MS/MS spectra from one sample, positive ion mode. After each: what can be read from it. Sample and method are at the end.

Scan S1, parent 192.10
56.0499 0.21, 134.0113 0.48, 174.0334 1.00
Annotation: Reads as inorganic or metal-containing ion. A better scan would help confirm this. (p = 0.78). Retention 1.0 min.

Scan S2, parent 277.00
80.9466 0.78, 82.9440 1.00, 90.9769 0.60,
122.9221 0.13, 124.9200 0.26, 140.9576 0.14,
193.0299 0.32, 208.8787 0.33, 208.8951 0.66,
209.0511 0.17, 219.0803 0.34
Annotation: Reads as inorganic or metal-containing ion. (p = 0.80). Retention 1.0 min.

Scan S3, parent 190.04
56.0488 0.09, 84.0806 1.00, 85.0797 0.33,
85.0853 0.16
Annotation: Reads as inorganic or metal-containing ion. A better scan would help confirm this. (p = 0.78). Retention 1.0 min.

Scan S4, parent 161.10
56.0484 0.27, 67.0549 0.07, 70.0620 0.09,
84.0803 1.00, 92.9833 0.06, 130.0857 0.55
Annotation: Reads as inorganic or metal-containing ion. A better scan would help confirm this. (p = 0.78). Retention 1.0 min.

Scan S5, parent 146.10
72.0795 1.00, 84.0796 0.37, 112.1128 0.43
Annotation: Reads as inorganic or metal-containing ion. A better scan would help confirm this. (p = 0.77). Retention 1.0 min.

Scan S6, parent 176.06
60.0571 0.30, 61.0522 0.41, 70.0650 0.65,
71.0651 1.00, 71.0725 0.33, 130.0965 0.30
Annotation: Reads as inorganic or metal-containing ion. A better scan would help confirm this. (p = 0.78). Retention 1.0 min.

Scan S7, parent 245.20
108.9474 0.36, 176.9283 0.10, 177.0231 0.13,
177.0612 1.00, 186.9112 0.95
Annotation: Reads as inorganic or metal-containing ion. A better scan would help confirm this. (p = 0.78). Retention 1.0 min.

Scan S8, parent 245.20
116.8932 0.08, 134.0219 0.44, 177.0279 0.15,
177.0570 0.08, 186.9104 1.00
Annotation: Reads as inorganic or metal-containing ion. A better scan would help confirm this. (p = 0.78). Retention 1.0 min.

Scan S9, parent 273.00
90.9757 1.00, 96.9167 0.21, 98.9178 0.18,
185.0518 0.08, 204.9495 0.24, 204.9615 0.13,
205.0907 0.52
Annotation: Reads as inorganic or metal-containing ion. (p = 0.80). Retention 1.0 min.

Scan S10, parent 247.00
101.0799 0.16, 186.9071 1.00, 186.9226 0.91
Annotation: Reads as inorganic or metal-containing ion. A better scan would help confirm this. (p = 0.78). Retention 1.0 min.

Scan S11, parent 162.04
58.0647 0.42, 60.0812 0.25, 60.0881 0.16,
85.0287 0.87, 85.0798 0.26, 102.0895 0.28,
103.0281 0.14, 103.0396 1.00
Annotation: Low-mass fragments fit 85.0287 C4H5O2+, 58.0647 C3H8N+. Retention 1.0 min.

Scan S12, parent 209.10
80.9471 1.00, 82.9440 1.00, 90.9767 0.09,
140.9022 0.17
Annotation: Reads as inorganic or metal-containing ion. (p = 0.80). Retention 1.0 min.

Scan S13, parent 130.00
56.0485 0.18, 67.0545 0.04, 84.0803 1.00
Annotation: Reads as inorganic or metal-containing ion. A better scan would help confirm this. (p = 0.78). Retention 1.0 min.

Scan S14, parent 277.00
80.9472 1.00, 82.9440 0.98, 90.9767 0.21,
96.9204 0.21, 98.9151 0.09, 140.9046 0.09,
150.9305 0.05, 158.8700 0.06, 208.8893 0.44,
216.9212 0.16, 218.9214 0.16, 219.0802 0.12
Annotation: Reads as inorganic or metal-containing ion. (p = 0.80). Retention 1.0 min.

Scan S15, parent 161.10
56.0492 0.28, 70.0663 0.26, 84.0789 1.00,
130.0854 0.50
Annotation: Reads as inorganic or metal-containing ion. A better scan would help confirm this. (p = 0.78). Retention 1.0 min.

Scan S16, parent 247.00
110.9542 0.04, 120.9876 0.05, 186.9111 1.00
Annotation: Reads as inorganic or metal-containing ion. A better scan would help confirm this. (p = 0.78). Retention 1.0 min.

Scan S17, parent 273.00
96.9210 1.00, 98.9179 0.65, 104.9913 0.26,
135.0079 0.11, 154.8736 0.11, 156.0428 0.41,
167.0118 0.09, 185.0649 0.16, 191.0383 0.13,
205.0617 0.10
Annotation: Reads as inorganic or metal-containing ion. A better scan would help confirm this. (p = 0.78). Retention 1.0 min.

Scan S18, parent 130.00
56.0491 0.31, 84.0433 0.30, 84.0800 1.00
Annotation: Reads as inorganic or metal-containing ion. A better scan would help confirm this. (p = 0.78). Retention 1.0 min.

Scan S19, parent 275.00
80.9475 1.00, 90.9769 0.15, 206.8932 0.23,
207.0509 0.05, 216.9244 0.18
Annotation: Reads as inorganic or metal-containing ion. (p = 0.80). Retention 1.0 min.

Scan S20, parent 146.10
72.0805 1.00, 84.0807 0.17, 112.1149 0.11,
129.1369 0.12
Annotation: Reads as inorganic or metal-containing ion. A better scan would help confirm this. (p = 0.78). Retention 1.0 min.

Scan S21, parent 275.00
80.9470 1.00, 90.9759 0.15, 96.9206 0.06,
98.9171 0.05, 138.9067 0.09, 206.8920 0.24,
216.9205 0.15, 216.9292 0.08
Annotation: Reads as inorganic or metal-containing ion. (p = 0.80). Retention 1.0 min.

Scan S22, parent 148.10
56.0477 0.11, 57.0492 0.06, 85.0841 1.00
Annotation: Reads as inorganic or metal-containing ion. A better scan would help confirm this. (p = 0.78). Retention 1.0 min.

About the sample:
Source: Mus musculus
MS platform: ABI Sciex 5600 TripleTOF
Genotype: wild type
Material: serum
Treatment: none (chow diet)
Sample: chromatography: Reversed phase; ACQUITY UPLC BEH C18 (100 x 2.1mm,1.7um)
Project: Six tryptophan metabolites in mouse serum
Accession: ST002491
